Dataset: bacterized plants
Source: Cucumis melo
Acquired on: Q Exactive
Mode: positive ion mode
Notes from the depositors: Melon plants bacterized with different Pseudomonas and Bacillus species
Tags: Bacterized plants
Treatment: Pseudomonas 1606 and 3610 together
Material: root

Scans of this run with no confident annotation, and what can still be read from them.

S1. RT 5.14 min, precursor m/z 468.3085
'76.076' '6.5' C3H10NO+
'81.070' '4.0'
'85.065' '2.7'
'85.101' '4.8' C6H13+
'90.992' '2.6'
'95.086' '5.3' C7H11+
'102.092' '5.6' C5H12NO+
'104.108' '2.7'
'109.101' '5.5' C8H13+
'311.295' '17.2' C20H39O2+
'313.273' '100.0' C19H37O3+
'327.291' '4.5'
'368.352' '25.1'
'450.300' '4.4' C22H45NO6P+
'468.306' '3.4' C22H47NO7P+ (precursor)
Ion formula probably C22H47NO7P+. Likely class: Glycerophospholipids.

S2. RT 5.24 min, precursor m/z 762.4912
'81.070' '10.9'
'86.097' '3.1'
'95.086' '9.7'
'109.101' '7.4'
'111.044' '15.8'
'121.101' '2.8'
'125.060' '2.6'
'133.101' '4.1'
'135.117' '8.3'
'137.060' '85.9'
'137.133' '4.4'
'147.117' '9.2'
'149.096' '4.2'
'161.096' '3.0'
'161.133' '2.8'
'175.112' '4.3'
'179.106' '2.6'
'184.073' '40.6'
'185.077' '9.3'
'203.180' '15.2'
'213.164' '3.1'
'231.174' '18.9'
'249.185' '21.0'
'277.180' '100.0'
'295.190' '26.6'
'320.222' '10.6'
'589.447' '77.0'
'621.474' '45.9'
Small ions: 147.117 C11H15+, 135.117 C10H15+, 111.044 C6H7O2+, 109.101 C8H13+, 95.086 C7H11+, 81.070 C6H9+.

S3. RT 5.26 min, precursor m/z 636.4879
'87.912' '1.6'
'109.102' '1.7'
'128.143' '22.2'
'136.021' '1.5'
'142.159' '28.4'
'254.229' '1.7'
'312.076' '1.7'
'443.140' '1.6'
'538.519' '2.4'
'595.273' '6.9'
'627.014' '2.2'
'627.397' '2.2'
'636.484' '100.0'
Candidate ion formulas, none certain: C34H70NO7S+ (52% of fragment height). Small ions: 142.159 C9H20N+, 128.143 C8H18N+, 109.102 C8H13+.

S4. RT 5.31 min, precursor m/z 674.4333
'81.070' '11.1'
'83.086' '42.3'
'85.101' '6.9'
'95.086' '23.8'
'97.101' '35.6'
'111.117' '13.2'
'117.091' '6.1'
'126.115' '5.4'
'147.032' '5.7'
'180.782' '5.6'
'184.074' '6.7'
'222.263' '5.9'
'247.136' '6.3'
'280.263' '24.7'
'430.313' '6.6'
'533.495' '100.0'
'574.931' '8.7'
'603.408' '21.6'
Small ions: 111.117 C8H15+, 97.101 C7H13+, 95.086 C7H11+, 85.101 C6H13+, 83.086 C6H11+, 81.070 C6H9+.

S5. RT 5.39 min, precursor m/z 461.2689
'81.070' '30.4' C6H9+
'91.054' '13.0' C7H7+
'95.086' '14.1' C7H11+
'105.070' '27.1' C8H9+
'107.085' '6.2' C8H11+
'119.086' '11.9' C9H11+
'123.117' '12.0' C9H15+
'129.070' '26.1' C10H9+
'131.086' '25.5' C10H11+
'137.133' '5.9' C10H17+
'147.080' '18.9' C10H11O+
'149.132' '6.2' C11H17+
'153.054' '6.0' C8H9O3+
'161.133' '12.1' C12H17+
'167.070' '58.3' C9H11O3+
'179.070' '6.2' C10H11O3+
'191.071' '6.0' C11H11O3+
'205.086' '13.3' C12H13O3+
'213.091' '12.3' C14H13O2+
'227.070' '19.2' C14H11O3+
'241.086' '15.1' C15H13O3+
'243.102' '28.1' C15H15O3+
'251.144' '11.1' C18H19O+
'295.133' '25.4' C19H19O3+
'307.206' '14.0' C22H27O+
'315.196' '25.9' C20H27O3+
'443.258' '15.5' C30H35O3+
'461.268' '100.0' C30H37O4+ (precursor)
Ion formula probably C30H37O4+.

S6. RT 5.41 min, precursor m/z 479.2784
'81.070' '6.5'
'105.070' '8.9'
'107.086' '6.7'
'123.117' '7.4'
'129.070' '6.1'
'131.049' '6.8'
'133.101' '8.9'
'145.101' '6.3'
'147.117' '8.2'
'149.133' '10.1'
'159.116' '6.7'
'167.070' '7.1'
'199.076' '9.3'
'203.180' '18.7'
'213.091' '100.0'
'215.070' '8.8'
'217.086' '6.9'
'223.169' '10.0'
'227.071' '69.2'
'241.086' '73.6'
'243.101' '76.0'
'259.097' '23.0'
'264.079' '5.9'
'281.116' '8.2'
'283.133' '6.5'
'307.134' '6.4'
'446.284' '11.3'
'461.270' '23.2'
Candidate ion formulas, none certain: C23H44O8P+ (91% of fragment height); C30H39O5+ (93% of fragment height). Top candidate: [M+H]+ of C23H43O8P. If C23H44O8P+: peaks explained: 281.116 C11H22O6P+, 259.097 C15H15O4+, 243.101 C15H15O3+, 241.086 C15H13O3+, 227.071 C14H11O3+, 223.169 C14H23O2+, 217.086 C13H13O3+, 215.070 C13H11O3+, 213.091 C14H13O2+, 203.180 C15H23+, 199.076 C13H11O2+, 167.070 C9H11O3+, 159.116 C12H15+, 149.133 C11H17+, 147.117 C11H15+, 145.101 C11H13+, 133.101 C10H13+, 131.049 C9H7O+, 129.070 C10H9+, 123.117 C9H15+, 107.086 C8H11+, 105.070 C8H9+, 81.070 C6H9+.

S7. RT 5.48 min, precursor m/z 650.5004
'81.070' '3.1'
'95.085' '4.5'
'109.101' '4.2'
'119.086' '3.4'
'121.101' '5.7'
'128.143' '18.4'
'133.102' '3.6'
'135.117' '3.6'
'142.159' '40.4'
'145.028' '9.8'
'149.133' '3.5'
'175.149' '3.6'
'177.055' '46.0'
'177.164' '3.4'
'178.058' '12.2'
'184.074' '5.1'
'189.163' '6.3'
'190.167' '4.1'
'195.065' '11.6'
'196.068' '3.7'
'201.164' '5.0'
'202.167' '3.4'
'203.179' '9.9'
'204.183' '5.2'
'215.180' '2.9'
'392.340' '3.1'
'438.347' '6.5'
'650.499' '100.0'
Small ions: 149.133 C11H17+, 142.159 C9H20N+, 135.117 C10H15+, 133.102 C10H13+, 128.143 C8H18N+, 121.101 C9H13+, 119.086 C9H11+, 109.101 C8H13+, 95.085 C7H11+, 81.070 C6H9+.

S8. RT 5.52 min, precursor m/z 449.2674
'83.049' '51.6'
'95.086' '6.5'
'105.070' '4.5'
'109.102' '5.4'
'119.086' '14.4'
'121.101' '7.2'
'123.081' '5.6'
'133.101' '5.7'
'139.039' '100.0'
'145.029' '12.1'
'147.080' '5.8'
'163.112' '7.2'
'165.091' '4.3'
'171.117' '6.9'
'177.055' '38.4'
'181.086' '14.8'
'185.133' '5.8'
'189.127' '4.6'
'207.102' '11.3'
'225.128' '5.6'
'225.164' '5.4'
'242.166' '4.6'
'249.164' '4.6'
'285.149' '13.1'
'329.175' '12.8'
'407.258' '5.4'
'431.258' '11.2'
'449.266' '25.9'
Candidate ion formulas, none certain: C29H37O4+ (100% of fragment height); C27H38NaO4+ (95% of fragment height). Top candidate: [M+H]+ of C29H36O4. If C29H37O4+: assigned ions: 431.258 C29H35O3+, 407.258 C27H35O3+, 329.175 C20H25O4+, 285.149 C18H21O3+, 249.164 C19H21+, 225.164 C17H21+, 225.128 C16H17O+, 207.102 C12H15O3+, 189.127 C13H17O+, 185.133 C14H17+, 181.086 C10H13O3+, 177.055 C10H9O3+, 171.117 C13H15+, 165.091 C10H13O2+, 163.112 C11H15O+, 147.080 C10H11O+, 145.029 C9H5O2+, 139.039 C7H7O3+, 133.101 C10H13+, 123.081 C8H11O+, 121.101 C9H13+, 119.086 C9H11+, 109.102 C8H13+, 105.070 C8H9+, 95.086 C7H11+, 83.049 C5H7O+. Neutral losses: H2O to 431.258.

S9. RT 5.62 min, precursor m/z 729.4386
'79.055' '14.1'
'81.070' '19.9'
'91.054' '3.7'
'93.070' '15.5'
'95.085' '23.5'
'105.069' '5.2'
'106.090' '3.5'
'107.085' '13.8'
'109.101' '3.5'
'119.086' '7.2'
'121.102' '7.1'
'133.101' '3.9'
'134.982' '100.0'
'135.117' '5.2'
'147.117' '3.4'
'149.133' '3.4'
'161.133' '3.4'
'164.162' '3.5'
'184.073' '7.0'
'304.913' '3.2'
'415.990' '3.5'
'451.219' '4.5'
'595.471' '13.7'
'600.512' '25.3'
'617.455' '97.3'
Small ions: 135.117 C10H15+, 121.102 C9H13+, 119.086 C9H11+, 107.085 C8H11+, 105.069 C8H9+, 95.085 C7H11+, 93.070 C7H9+, 81.070 C6H9+, 79.055 C6H7+.

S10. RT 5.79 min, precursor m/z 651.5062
'79.070' '5.6'
'86.096' '10.0' C5H12N+
'112.078' '6.0'
'128.144' '13.6' C8H18N+
'142.159' '13.9' C9H20N+
'143.162' '6.7'
'231.173' '6.6' C14H21N3+•
'477.442' '8.0' C30H57N2O2+
'651.506' '100.0' C36H67N4O6+ (precursor)
Likely formula C36H66N4O6 ([M+H]+, ion C36H67N4O6+). Likely class: Peptidomimetics. A better scan would help confirm this.
